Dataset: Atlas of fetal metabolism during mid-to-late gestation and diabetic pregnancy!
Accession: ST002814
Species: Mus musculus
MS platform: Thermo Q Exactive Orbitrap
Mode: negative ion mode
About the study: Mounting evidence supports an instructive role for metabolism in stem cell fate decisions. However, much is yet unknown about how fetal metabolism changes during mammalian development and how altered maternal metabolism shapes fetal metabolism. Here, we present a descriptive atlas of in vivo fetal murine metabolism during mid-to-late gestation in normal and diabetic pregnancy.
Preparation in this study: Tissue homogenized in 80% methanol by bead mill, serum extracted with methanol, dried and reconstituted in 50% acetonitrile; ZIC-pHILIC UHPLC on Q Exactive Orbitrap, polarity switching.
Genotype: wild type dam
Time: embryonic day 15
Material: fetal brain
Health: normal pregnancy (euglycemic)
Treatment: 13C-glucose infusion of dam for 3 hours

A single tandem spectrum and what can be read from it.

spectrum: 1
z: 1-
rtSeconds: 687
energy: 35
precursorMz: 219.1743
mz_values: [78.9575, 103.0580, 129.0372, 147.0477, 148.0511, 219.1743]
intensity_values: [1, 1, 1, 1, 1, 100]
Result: Tentative composition C15H23O-. This scan alone may not settle the call.
